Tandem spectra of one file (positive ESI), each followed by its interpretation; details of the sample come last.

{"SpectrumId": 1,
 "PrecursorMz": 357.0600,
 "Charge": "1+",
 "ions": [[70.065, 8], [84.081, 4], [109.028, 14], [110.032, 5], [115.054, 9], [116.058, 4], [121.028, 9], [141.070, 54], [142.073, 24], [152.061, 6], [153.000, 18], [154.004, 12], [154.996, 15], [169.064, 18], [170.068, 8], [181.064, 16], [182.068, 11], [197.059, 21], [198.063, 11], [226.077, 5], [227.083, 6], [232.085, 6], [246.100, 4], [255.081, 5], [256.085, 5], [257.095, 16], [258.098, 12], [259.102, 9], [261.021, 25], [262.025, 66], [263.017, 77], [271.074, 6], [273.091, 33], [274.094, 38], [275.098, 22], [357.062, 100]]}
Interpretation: Reads as calcium adduct ion (CaC13H16N3O5Na+). Estimated probability 0.52. Eluted at 4.5 min.

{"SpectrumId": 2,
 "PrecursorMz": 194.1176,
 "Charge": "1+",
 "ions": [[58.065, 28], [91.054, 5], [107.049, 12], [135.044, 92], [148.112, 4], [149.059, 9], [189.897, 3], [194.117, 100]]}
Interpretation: Tentatively (4-carboxyphenyl)methyl-trimethylazanium, C[N+](C)(C)Cc1ccc(C(=O)O)cc1 (C11H16NO2, [M]+). Estimated probability 0.57. Eluted at 4.5 min.
Assigned peaks: 58.065 C3H8N+; 91.054 C7H7+; 107.049 C7H7O+ loss of C4H9NO; 135.044 C8H7O2+ loss of C3H9N; 148.112 C10H14N+ loss of CH2O2; 149.059 C9H9O2+ loss of C2H7N; 194.117 precursor
Possible structures for C11H16NO2 [M]+ (probability): (4-carboxyphenyl)methyl-trimethylazanium, C[N+](C)(C)Cc1ccc(C(=O)O)cc1 (57%); (3-carboxyphenyl)methyl-trimethylazanium, C[N+](C)(C)Cc1cccc(C(=O)O)c1 (6%); none of these (37%)

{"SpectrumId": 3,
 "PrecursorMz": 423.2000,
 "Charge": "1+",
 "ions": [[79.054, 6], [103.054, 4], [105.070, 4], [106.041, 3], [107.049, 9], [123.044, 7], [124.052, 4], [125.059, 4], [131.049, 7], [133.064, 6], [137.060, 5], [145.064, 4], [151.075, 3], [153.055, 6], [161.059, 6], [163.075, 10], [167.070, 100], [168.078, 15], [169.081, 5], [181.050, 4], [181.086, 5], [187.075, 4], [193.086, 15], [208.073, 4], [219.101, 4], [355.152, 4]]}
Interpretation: Tentatively 5,5'-Dimethoxysecoisolariciresinol, COc1cc(CC(CO)C(CO)Cc2cc(OC)c(O)c(OC)c2)cc(OC)c1O (C22H30O8, [M+H]+). Class: Dibenzylbutane lignans. Estimated probability 0.53. Eluted at 4.5 min.
Assigned peaks: 79.054 C6H7+; 103.054 C8H7+; 105.070 C8H9+; 107.049 C7H7O+; 123.044 C7H7O2+; 131.049 C9H7O+; 133.064 C9H9O+; 137.060 C8H9O2+; 153.055 C8H9O3+; 161.059 C10H9O2+; 163.075 C10H11O2+; 167.070 C9H11O3+; 168.078 C9H12O3+•; 181.050 C9H9O4+; 181.086 C10H13O3+; 187.075 C12H11O2+; 193.086 C11H13O3+
Possible structures for C22H30O8 [M+H]+ (probability): 5,5'-Dimethoxysecoisolariciresinol, COc1cc(CC(CO)C(CO)Cc2cc(OC)c(O)c(OC)c2)cc(OC)c1O (53%); COc1cc(CC(O)C(O)CC(O)CCc2cc(OC)c(O)c(OC)c2)ccc1O (4%); none of these (43%)

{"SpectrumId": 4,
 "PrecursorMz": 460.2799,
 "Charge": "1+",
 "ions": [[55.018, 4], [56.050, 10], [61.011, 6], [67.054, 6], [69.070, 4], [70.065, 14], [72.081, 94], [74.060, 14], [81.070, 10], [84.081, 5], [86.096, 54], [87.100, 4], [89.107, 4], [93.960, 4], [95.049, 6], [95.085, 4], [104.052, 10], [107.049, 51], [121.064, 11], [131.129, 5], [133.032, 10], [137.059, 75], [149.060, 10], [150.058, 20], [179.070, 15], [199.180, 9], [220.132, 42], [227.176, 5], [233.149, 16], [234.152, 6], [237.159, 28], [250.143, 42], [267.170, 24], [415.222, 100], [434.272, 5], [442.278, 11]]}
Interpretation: Best ion formula, uncertain: C25H38N3O5+. This ion alone may not settle the call. Estimated probability 0.58. Eluted at 4.5 min.
Assigned peaks: 55.018 C3H3O+; 56.050 C3H6N+; 67.054 C5H7+; 69.070 C5H9+; 70.065 C4H8N+; 72.081 C4H10N+; 74.060 C3H8NO+; 81.070 C6H9+; 84.081 C5H10N+; 86.096 C5H12N+; 89.107 C4H13N2+; 95.049 C6H7O+; 95.085 C7H11+; 107.049 C7H7O+; 121.064 C8H9O+; 137.059 C8H9O2+; 149.060 C9H9O2+; 179.070 C10H11O3+; 199.180 C11H23N2O+; 220.132 C13H18NO2+; 227.176 C12H23N2O2+; 233.149 C10H21N2O4+; 237.159 C13H21N2O2+; 250.143 C14H20NO3+; 267.170 C14H23N2O3+; 415.222 C23H31N2O5+ loss of C2H7N

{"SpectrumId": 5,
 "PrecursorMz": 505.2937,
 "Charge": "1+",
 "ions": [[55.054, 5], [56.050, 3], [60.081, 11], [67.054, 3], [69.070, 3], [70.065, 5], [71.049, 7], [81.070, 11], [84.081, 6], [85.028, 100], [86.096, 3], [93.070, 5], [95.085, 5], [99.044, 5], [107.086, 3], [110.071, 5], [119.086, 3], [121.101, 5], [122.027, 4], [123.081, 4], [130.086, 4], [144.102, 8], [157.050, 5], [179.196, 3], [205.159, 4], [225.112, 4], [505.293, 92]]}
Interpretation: Low-mass fragments fit 144.102 C7H14NO2+, 121.101 C9H13+, 99.044 C5H7O2+, 95.085 C7H11+, 85.028 C4H5O2+, 84.081 C5H10N+, 81.070 C6H9+, 71.049 C4H7O+, 70.065 C4H8N+, 60.081 C3H10N+, 55.054 C4H7+. Ranked ion formulas (unconfirmed): C24H45N2O7S+ (96% of fragment height). Eluted at 4.5 min.

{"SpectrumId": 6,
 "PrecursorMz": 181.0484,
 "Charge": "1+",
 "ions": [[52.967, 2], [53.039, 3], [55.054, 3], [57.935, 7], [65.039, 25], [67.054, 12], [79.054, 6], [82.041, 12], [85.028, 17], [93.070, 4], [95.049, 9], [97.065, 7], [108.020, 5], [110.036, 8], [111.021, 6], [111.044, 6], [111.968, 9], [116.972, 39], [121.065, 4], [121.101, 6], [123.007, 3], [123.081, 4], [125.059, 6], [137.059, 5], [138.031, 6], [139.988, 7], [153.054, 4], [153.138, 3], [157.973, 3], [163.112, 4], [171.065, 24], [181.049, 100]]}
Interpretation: Tentatively Syringic acid, COc1cc(C(=O)O)cc(OC)c1O (C9H10O5, [M+H-H2O]+). Class: Benzene and substituted derivatives. Estimated probability 0.70. Eluted at 4.5 min.
Assigned peaks: 53.039 C4H5+; 65.039 C5H5+; 67.054 C5H7+; 79.054 C6H7+; 85.028 C4H5O2+ loss of C5H4O2; 93.070 C7H9+ loss of C2O4; 95.049 C6H7O+ loss of C3H2O3; 97.065 C6H9O+ loss of C3O3; 108.020 C6H4O2+•; 110.036 C6H6O2+•; 111.044 C6H7O2+ loss of C3H2O2; 125.059 C7H9O2+ loss of C2O2; 137.059 C8H9O2+ loss of CO2; 138.031 C7H6O3+•; 153.054 C8H9O3+ loss of CO; 181.049 precursor
Possible structures for C9H10O5 [M+H-H2O]+ (probability): Syringic acid, COc1cc(C(=O)O)cc(OC)c1O (70%); 3-Hydroxy-4,5-dimethoxybenzoic acid, COc1cc(C(=O)O)cc(O)c1OC (5%); none of these (25%)

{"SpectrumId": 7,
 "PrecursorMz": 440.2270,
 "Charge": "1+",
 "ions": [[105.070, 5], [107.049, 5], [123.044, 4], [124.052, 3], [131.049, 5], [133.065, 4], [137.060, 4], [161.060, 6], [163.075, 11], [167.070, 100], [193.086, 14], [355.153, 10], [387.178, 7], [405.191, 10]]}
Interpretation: Tentatively 5,5'-Dimethoxysecoisolariciresinol, COc1cc(CC(CO)C(CO)Cc2cc(OC)c(O)c(OC)c2)cc(OC)c1O (C22H30O8, [M+NH4]+). Estimated probability 0.52. Eluted at 4.5 min.
Assigned peaks: 105.070 C8H9+; 107.049 C7H7O+; 123.044 C7H7O2+; 131.049 C9H7O+; 161.060 C10H9O2+; 163.075 C10H11O2+; 167.070 C9H11O3+; 193.086 C11H13O3+; 355.153 C21H23O5+ loss of CH11NO3; 405.191 C22H29O7+ loss of H2O + NH3
Possible structures for C22H30O8 [M+NH4]+ (probability): 5,5'-Dimethoxysecoisolariciresinol, COc1cc(CC(CO)C(CO)Cc2cc(OC)c(O)c(OC)c2)cc(OC)c1O (52%); none of these (48%)

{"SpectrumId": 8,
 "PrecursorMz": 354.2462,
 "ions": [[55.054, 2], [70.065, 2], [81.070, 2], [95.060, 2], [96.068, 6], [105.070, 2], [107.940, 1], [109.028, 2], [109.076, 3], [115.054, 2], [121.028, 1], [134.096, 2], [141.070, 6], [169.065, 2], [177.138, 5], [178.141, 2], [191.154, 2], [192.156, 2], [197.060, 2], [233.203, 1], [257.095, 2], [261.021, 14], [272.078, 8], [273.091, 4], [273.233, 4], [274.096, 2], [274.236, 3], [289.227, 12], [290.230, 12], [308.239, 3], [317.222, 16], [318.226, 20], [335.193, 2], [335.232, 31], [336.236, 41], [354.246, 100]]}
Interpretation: Best ion formula, uncertain: C19H33N2O4+. What was isolated is the M+1 isotope of that ion. Eluted at 4.5 min.

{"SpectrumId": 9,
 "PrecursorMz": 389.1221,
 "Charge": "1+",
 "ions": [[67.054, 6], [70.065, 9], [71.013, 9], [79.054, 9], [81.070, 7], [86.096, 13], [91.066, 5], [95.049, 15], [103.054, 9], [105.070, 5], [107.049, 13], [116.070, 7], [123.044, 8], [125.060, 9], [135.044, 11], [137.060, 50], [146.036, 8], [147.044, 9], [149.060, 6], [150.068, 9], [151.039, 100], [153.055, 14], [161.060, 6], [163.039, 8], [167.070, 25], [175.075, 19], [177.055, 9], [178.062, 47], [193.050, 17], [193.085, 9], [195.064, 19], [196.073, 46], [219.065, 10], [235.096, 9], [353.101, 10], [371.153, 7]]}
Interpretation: Low-mass fragments fit 153.055 C8H9O3+, 125.060 C7H9O2+, 123.044 C7H7O2+, 116.070 C5H10NO2+, 107.049 C7H7O+, 105.070 C8H9+, 103.054 C8H7+, 95.049 C6H7O+, 86.096 C5H12N+, 81.070 C6H9+, 79.054 C6H7+, 71.013 C3H3O2+, 70.065 C4H8N+, 67.054 C5H7+. Eluted at 4.5 min.

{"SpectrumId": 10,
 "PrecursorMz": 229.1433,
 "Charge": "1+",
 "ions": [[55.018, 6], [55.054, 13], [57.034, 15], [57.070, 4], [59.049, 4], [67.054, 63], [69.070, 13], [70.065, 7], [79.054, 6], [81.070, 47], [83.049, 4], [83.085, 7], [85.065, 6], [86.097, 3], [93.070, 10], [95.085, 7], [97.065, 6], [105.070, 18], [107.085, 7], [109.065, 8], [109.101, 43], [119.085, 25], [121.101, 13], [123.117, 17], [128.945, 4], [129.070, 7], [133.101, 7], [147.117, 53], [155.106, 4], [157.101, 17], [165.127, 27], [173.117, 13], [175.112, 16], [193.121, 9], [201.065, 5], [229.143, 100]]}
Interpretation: Mass differences fit 2 H2O to 193.121, 3 H2O to 175.112, CH2O2 + H2O to 165.127, C6H10O4 to 83.085. Low-mass fragments fit 173.117 C9H17O3+, 165.127 C11H17O+, 123.117 C9H15+, 121.101 C9H13+, 109.101 C8H13+, 109.065 C7H9O+, 107.085 C8H11+, 97.065 C6H9O+, 95.085 C7H11+, 93.070 C7H9+, 86.097 C5H12N+, 85.065 C5H9O+, 83.085 C6H11+, 83.049 C5H7O+, 81.070 C6H9+, 79.054 C6H7+, 70.065 C4H8N+, 69.070 C5H9+, 67.054 C5H7+, 59.049 C3H7O+, 57.070 C4H9+, 57.034 C3H5O+, 55.054 C4H7+, 55.018 C3H3O+. Eluted at 4.6 min.

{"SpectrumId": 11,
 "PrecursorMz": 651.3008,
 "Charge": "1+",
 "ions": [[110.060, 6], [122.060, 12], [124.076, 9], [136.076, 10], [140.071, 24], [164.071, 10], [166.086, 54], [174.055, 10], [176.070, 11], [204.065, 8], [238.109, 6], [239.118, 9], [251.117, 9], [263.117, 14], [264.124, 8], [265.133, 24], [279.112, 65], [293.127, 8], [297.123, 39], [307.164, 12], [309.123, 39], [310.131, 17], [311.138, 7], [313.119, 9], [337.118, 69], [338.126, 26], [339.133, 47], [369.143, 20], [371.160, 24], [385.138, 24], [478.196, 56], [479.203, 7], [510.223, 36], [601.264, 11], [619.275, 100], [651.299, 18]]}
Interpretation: Ion C34H43N4O9+, likely [M+H]+ of C34H42N4O9; structure open. Estimated probability 0.81. Eluted at 4.6 min.
Assigned peaks: 110.060 C6H8NO+; 122.060 C7H8NO+; 124.076 C7H10NO+; 136.076 C8H10NO+; 140.071 C7H10NO2+; 164.071 C9H10NO2+; 166.086 C9H12NO2+; 174.055 C10H8NO2+; 176.070 C10H10NO2+; 204.065 C11H10NO3+; 239.118 C15H15N2O+; 251.117 C16H15N2O+; 263.117 C17H15N2O+; 265.133 C17H17N2O+; 279.112 C17H15N2O2+; 293.127 C18H17N2O2+; 297.123 C17H17N2O3+; 307.164 C16H23N2O4+; 309.123 C18H17N2O3+; 310.131 C18H18N2O3+•; 311.138 C18H19N2O3+; 313.119 C17H17N2O4+; 337.118 C19H17N2O4+; 338.126 C19H18N2O4+•; 339.133 C19H19N2O4+; 369.143 C20H21N2O5+; 371.160 C20H23N2O5+; 385.138 C20H21N2O6+; 478.196 C26H28N3O6+; 479.203 C23H31N2O9+; 510.223 C27H32N3O7+; 601.264 C33H37N4O7+ loss of CH6O2; 619.275 C33H39N4O8+ loss of CH4O; 651.299 precursor
Possible structures for C34H42N4O9 [M+H]+ (probability): COC(=O)C1C(=O)c2c([nH]c(CC3NC(=O)C(C)=C3CCO)c2C)C1c1[nH]c(CC2NC(=O)C(CCO)=C2C)c(C)c1CCC(=O)O (in silico) (6%); COC(=O)C1C(=O)c2c([nH]c(Cc3[nH]c(C=O)c(C)c3CCO)c2C)C1c1[nH]c(CC2NC(=O)C(CO)C2C)c(C)c1CCC(=O)O (in silico) (4%); none of these (90%)

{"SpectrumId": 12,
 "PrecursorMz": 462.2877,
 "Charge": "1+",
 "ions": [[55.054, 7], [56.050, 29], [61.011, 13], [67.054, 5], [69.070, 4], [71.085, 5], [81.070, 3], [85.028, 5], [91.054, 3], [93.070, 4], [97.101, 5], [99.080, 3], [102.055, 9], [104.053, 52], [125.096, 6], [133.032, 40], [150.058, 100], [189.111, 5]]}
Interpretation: Best ion formula, uncertain: C23H44NO6S+. Estimated probability 0.72. Eluted at 4.6 min.
Assigned peaks: 55.054 C4H7+; 56.050 C3H6N+; 61.011 C2H5S+; 67.054 C5H7+; 69.070 C5H9+; 71.085 C5H11+; 85.028 C4H5O2+; 93.070 C7H9+; 97.101 C7H13+; 102.055 C4H8NO2+; 104.053 C4H10NS+; 125.096 C8H13O+; 133.032 C5H9O2S+; 150.058 C5H12NO2S+; 189.111 C9H17O4+

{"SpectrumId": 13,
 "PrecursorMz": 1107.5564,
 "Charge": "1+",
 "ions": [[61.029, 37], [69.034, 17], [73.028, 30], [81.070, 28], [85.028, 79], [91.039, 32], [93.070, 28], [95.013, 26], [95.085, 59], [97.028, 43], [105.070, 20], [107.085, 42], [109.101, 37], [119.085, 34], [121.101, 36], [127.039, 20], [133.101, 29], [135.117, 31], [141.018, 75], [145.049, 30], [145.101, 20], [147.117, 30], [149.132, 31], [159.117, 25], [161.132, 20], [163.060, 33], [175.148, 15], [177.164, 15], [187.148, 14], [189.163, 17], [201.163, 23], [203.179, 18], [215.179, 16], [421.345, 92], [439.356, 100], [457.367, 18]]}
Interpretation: Tentatively CC1(C)CC2C3=CCC4C5(C)CCC(OC6OC(C(=O)O)C(O)C(O)C6OC6OC(CO)C(O)C(O)C6OC6OC(CO)C(O)C(O)C6O)C(C)(CO)C5CCC4(C)C3(C)CCC2(C)C(OC2OCC(O)C(O)C2O)C1O or a related isomer (C53H86O24, [M+H]+). Class: Prenol lipids. Estimated probability 0.53. Eluted at 4.6 min.
Assigned peaks: 61.029 C2H5O2+; 69.034 C4H5O+; 73.028 C3H5O2+; 81.070 C6H9+; 85.028 C4H5O2+; 91.039 C3H7O3+; 93.070 C7H9+; 95.013 C5H3O2+; 95.085 C7H11+; 97.028 C5H5O2+; 105.070 C8H9+; 107.085 C8H11+; 109.101 C8H13+; 119.085 C9H11+; 121.101 C9H13+; 127.039 C6H7O3+; 133.101 C10H13+; 135.117 C10H15+; 141.018 C6H5O4+; 145.049 C6H9O4+; 145.101 C11H13+; 147.117 C11H15+; 149.132 C11H17+; 159.117 C12H15+; 161.132 C12H17+; 163.060 C6H11O5+; 175.148 C13H19+; 177.164 C13H21+; 187.148 C14H19+; 189.163 C14H21+; 201.163 C15H21+; 203.179 C15H23+; 215.179 C16H23+; 421.345 C30H45O+; 439.356 C30H47O2+; 457.367 C30H49O3+
Possible structures for C53H86O24 [M+H]+ (probability): Soyasaponin A2, CC1(C)CC2C3=CCC4C5(C)CCC(OC6OC(C(=O)O)C(O)C(O)C6OC6OC(CO)C(O)C(O)C6O)C(C)(CO)C5CCC4(C)C3(C)CCC2(C)C(OC2OCC(O)C(OC3OC(CO)C(O)C(O)C3O)C2O)C1O (30%); CC1(C)CC2C3=CCC4C5(C)CCC(OC6OC(C(=O)O)C(O)C(O)C6OC6OC(CO)C(O)C(O)C6O)C(C)(CO)C5CCC4(C)C3(C)CCC2(C)C(OC2OCC(O)C(O)C2OC2OC(CO)C(O)C(O)C2O)C1O (12%); CC1(C)CC2C3=CCC4C5(C)CCC(OC6OC(C(=O)O)C(O)C(O)C6OC6OC(CO)C(O)C(O)C6OC6OC(CO)C(O)C(O)C6O)C(C)(CO)C5CCC4(C)C3(C)CCC2(C)C(OC2OCC(O)C(O)C2O)C1O (6%); CC1(C)CC(O)C2(CO)C(O)CC3(C)C(=CCC4C5(C)CCC(OC6OC(C(=O)O)C(O)C(OC7OCC(O)C(O)C7OC7OC(CO)C(O)C(O)C7O)C6OC6OC(CO)C(O)C(O)C6O)C(C)(C)C5CCC43C)C2C1 (6%); none of these (46%)

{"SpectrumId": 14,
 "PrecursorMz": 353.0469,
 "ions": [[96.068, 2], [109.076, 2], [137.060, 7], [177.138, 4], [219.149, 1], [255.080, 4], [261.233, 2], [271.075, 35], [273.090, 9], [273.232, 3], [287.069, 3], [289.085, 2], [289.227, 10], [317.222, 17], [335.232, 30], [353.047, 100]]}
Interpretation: Mass differences fit SO3 to 273.090. Low-mass fragments fit 137.060 C8H9O2+. Eluted at 4.6 min.

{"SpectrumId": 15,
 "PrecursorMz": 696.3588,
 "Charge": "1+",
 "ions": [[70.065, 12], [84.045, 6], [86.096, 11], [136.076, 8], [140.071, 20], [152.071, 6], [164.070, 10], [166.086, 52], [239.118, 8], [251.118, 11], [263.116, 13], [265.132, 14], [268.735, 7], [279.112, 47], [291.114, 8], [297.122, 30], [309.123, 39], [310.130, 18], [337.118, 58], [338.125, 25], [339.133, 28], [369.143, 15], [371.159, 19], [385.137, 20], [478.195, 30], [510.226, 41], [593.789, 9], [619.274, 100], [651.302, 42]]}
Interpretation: Best ion formula, uncertain: C34H51N5NaO9+. This ion alone may not settle the call. Estimated probability 0.61. Eluted at 4.6 min.
Assigned peaks: 70.065 C4H8N+; 84.045 C4H6NO+; 86.096 C5H12N+; 136.076 C8H10NO+; 140.071 C7H10NO2+; 152.071 C8H10NO2+; 164.070 C9H10NO2+; 166.086 C9H12NO2+; 239.118 C15H15N2O+; 251.118 C16H15N2O+; 265.132 C17H17N2O+; 279.112 C17H15N2O2+; 297.122 C17H17N2O3+; 309.123 C18H17N2O3+; 310.130 C16H16N5O2+; 337.118 C19H17N2O4+; 339.133 C19H19N2O4+; 369.143 C20H21N2O5+; 371.159 C20H23N2O5+; 385.137 C18H22N2NaO6+; 478.195 C24H29N3NaO6+; 510.226 C32H32NO5+

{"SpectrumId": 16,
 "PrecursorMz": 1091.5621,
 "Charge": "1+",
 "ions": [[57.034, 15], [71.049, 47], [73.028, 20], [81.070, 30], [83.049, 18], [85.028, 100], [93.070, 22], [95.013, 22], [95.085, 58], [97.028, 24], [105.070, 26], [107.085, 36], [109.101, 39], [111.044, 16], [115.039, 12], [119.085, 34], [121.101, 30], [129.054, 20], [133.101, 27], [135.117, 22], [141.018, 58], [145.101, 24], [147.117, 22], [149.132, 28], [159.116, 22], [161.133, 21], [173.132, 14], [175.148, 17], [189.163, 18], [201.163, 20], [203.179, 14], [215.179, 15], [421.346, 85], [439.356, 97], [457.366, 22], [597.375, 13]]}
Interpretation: Tentatively Kudzusaponin SA3, CC1OC(OC2C(OC3C(OC4CCC5(C)C(CCC6(C)C5CC=C5C7CC(C)(C)C(O)C(OC8OCC(O)C(O)C8O)C7(C)CCC56C)C4(C)CO)OC(C(=O)O)C(O)C3O)OC(CO)C(O)C2O)C(O)C(O)C1O or a related isomer (C53H86O23, [M+H]+). Estimated probability 0.52. Eluted at 4.6 min.
Assigned peaks: 57.034 C3H5O+; 71.049 C4H7O+; 73.028 C3H5O2+; 81.070 C6H9+; 83.049 C5H7O+; 85.028 C4H5O2+; 93.070 C7H9+; 95.013 C5H3O2+; 95.085 C7H11+; 97.028 C5H5O2+; 105.070 C8H9+; 107.085 C8H11+; 109.101 C8H13+; 111.044 C6H7O2+; 115.039 C5H7O3+; 119.085 C9H11+; 121.101 C9H13+; 129.054 C6H9O3+; 133.101 C10H13+; 135.117 C10H15+; 141.018 C6H5O4+; 145.101 C11H13+; 147.117 C11H15+; 149.132 C11H17+; 159.116 C12H15+; 161.133 C12H17+; 173.132 C13H17+; 175.148 C13H19+; 189.163 C14H21+; 201.163 C15H21+; 203.179 C15H23+; 215.179 C16H23+; 421.346 C30H45O+; 439.356 C30H47O2+; 457.366 C30H49O3+
Possible structures for C53H86O23 [M+H]+ (probability): Kudzusaponin SA3, CC1OC(OC2C(OC3C(OC4CCC5(C)C(CCC6(C)C5CC=C5C7CC(C)(C)C(O)C(OC8OCC(O)C(O)C8O)C7(C)CCC56C)C4(C)CO)OC(C(=O)O)C(O)C3O)OC(CO)C(O)C2O)C(O)C(O)C1O (11%); CC1OC(OC2C(OC3C(OC4CCC5(C)C(CCC6(C)C5CC=C5C7CC(C)(CO)CC(O)C7(C)CCC56C)C4(C)CO)OC(C(=O)O)C(O)C3O)OC(CO)C(O)C2OC2OCC(O)C(O)C2O)C(O)C(O)C1O (4%); none of these (85%)

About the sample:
Organism: Mus musculus
Acquired on: Q Exactive
Study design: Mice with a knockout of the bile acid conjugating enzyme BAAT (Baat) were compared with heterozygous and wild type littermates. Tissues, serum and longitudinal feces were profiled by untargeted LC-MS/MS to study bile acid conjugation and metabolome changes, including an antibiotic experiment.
Genotype: Baat knockout
Extract: 70% methanol
Material: feces
Data set: BAAT knockout mouse metabolome
